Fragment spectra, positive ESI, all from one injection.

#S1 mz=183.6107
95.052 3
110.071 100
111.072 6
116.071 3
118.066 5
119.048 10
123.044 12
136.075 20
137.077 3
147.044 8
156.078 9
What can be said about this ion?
No annotation. Retention 102 s.

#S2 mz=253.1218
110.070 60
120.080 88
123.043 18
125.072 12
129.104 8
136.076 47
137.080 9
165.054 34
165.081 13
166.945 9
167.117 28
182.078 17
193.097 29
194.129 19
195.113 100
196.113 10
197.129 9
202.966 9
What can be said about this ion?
Small ions: 120.080 C8H10N+, 110.070 C5H8N3+. Commonly read as 120.080 (phenylalanine immonium), 110.070 (histidine immonium), though other structures fit. Retention 107 s.

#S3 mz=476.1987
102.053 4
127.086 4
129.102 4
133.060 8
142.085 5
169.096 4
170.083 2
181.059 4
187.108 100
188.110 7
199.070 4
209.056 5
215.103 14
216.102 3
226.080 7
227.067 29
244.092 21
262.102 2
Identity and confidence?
Ion formula C18H30N5O10+; adduct and structure open. Retention 102 s.

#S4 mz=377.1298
102.055 43 [C4H8NO2+]
133.060 42 [C4H9N2O3+]
144.065 11 [C6H10NO3+]
154.048 8 [C7H8NO3+]
171.076 11 [C7H11N2O3+]
172.059 11 [C7H10NO4+]
181.063 10
182.045 38 [C8H8NO4+]
183.112 5 [C9H15N2O2+]
199.071 27 [C8H11N2O4+]
200.055 7 [C8H10NO5+]
209.059 8
217.082 100 [C8H13N2O5+]
218.084 8
226.083 7
227.065 34 [C9H11N2O5+]
244.092 14 [C9H14N3O5+]
245.077 22 [C9H13N2O6+]
Best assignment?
[M+H]+ of C13H20N4O9; a weak lead is Asp-Glu-Asn, NC(=O)CC(NC(=O)C(CCC(=O)O)NC(=O)C(N)CC(=O)O)C(=O)O or something close to it. Retention 104 s.
Candidates for C13H20N4O9 [M+H]+, with the chance of each: Asp-Glu-Asn, NC(=O)CC(NC(=O)C(CCC(=O)O)NC(=O)C(N)CC(=O)O)C(=O)O (0.65); none of these (0.35)

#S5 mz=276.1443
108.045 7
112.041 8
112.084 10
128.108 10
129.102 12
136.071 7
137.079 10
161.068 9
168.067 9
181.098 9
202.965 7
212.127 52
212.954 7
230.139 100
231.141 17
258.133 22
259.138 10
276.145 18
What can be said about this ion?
Ion formula probably C12H22NO6+. This scan alone may not settle the call. Retention 104 s.

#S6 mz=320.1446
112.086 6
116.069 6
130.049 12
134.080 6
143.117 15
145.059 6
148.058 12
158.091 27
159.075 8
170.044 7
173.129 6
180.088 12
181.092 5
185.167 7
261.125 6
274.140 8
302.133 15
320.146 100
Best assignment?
Candidate ion formulas, none certain: C12H22N3O7+ 0.74. The first would be C12H21N3O7 as [M+H]+. Assuming C12H22N3O7+: fragments: 302.133 C12H20N3O6+, 170.044 C7H8NO4+, 158.091 C6H12N3O2+, 143.117 C7H15N2O+, 134.080 C5H12NO3+, 130.049 C5H8NO3+, 112.086 C5H10N3+. Mass differences fit H2O to 302.133, C6H10O5 to 158.091. Retention 110 s.

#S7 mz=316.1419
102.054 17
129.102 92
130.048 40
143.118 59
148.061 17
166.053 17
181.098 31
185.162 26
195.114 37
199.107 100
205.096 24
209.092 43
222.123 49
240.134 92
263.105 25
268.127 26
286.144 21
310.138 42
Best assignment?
Small ions: 143.118 C7H15N2O+, 102.054 C4H8NO2+. Retention 110 s.

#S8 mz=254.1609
98.060 4
110.071 2
125.070 10 [C6H9N2O+]
167.118 20 [C9H15N2O+]
194.129 4 [C10H16N3O+]
195.112 100 [C10H15N2O2+]
196.116 13
254.161 10 [C11H20N5O2+ (precursor)]
What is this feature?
[M+H]+ of C11H19N5O2; a weak lead is Verpacamide A, NC(N)=NCCCC1NC(=O)C2CCCN2C1=O or something close to it. Class: Carboxylic acids and derivatives. Retention 99 s.
Candidates for C11H19N5O2 [M+H]+, with the chance of each: Verpacamide A, NC(N)=NCCCC1NC(=O)C2CCCN2C1=O (0.59); none of these (0.41)

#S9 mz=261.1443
102.053 11
110.070 17
112.087 9
129.101 14 [C6H13N2O+]
130.049 19 [C5H8NO3+]
130.085 16 [C6H12NO2+]
132.101 100 [C6H14NO2+]
136.077 15
147.112 21 [C6H15N2O2+]
148.060 19 [C5H10NO4+]
157.106 13
157.132 9 [C8H17N2O+]
181.062 14
188.106 21
195.111 11 [C10H15N2O2+]
226.155 14
233.129 20
244.165 37
What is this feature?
Ion formula probably C11H21N2O5+. Class: Carboxylic acids and derivatives. Retention 98 s.
Candidates for C11H20N2O5 [M+H]+, with the chance of each: 2-[[(4S)-4-amino-4-carboxybutanoyl]amino]hexanoic acid, CCCCC(NC(=O)CCC(N)C(=O)O)C(=O)O (0.05); Glu-Leu, CC(C)CC(NC(=O)C(N)CCC(=O)O)C(=O)O (0.04); gamma-Glu-Ile, CCC(C)C(NC(=O)CCC(N)C(=O)O)C(=O)O (0.04); none of these (0.87)

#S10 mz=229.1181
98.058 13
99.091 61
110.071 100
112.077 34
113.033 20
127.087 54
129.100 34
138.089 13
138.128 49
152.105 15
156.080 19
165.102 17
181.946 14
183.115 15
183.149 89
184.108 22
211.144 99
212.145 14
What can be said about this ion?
Ion formula C10H17N2O4+; adduct and structure open. This ion alone may not settle the call. Retention 96 s.

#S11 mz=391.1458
129.066 21 [C5H9N2O2+]
129.103 8
130.050 23 [C5H8NO3+]
133.060 100 [C4H9N2O3+]
148.061 17
154.050 13
171.074 10
182.044 22 [C8H8NO4+]
198.087 12 [C8H12N3O3+]
199.072 12
213.084 8
216.097 7 [C8H14N3O4+]
241.081 43 [C10H13N2O5+]
244.095 20 [C12H12N4O2+•]
258.108 32
259.095 26 [C13H13N3O3+•]
264.097 9 [C12H14N3O4+]
276.121 7
Identity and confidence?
[M+H]+ of C14H22N4O9; a weak lead is Glu-Glu-Asn, NC(=O)CC(NC(=O)C(CCC(=O)O)NC(=O)C(N)CCC(=O)O)C(=O)O or something close to it. Retention 105 s.

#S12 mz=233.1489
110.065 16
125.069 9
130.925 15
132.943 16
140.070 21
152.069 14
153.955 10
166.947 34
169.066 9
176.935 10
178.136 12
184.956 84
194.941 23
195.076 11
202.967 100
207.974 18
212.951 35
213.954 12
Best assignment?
No annotation. Retention 94 s.

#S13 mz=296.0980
97.026 23
112.039 19 [C5H6NO2+]
128.035 27 [C5H6NO3+]
136.075 48 [C8H10NO+]
143.058 19
146.044 19 [C5H8NO4+]
154.051 23
161.070 19
162.970 24
166.050 33 [C8H8NO3+]
172.060 16 [C7H10NO4+]
194.042 44
200.053 33
212.055 41 [C9H10NO5+]
214.073 29
232.081 34 [C9H14NO6+]
260.075 100 [C10H14NO7+]
278.090 30
What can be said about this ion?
Ion formula C10H18NO9+; adduct and structure open. This scan alone may not settle the call. Retention 94 s.

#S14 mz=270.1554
98.060 5 [C5H8NO+]
110.072 8
129.100 5
136.070 5
137.111 4
165.065 14 [C8H9N2O2+]
165.099 11
166.084 7
183.113 5
191.083 11
193.097 100 [C10H13N2O2+]
194.096 9
209.094 4
211.108 26
212.111 4
235.118 8 [C11H15N4O2+]
252.143 8
270.156 5 [C11H20N5O3+ (precursor)]
What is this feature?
C11H20N5O3+; most likely C11H19N5O3 as [M+H]+. No structure assigned. Retention 95 s.

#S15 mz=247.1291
95.061 4
102.055 23 [C4H8NO2+]
110.070 15
112.084 5
113.107 4 [C6H13N2+]
116.068 6
118.086 30 [C5H12NO2+]
129.101 9 [C6H13N2O+]
136.076 5
138.093 24
155.116 9 [C8H15N2O+]
183.112 100 [C9H15N2O2+]
184.116 12
189.085 4 [C7H13N2O4+]
191.080 6
195.114 5
229.117 13 [C10H17N2O4+]
231.122 5
What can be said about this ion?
[M+H]+ of C10H18N2O5; a weak lead is H-glu-val-oh, CC(C)C(NC(=O)C(N)CCC(=O)O)C(=O)O or something close to it. Retention 95 s.
Candidates for C10H18N2O5 [M+H]+, with the chance of each: H-glu-val-oh, CC(C)C(NC(=O)C(N)CCC(=O)O)C(=O)O (0.60); none of these (0.40)

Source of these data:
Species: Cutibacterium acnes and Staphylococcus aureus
MS platform: maXis
Sample: strain: KPA171202 and JE2; medium: BHI broth, anaerobic; extract: methanol-water (4:1); treatment: coculture; time: day 6; material: culture supernatant
Dataset: C.acnes and S.aureus BHI coculture
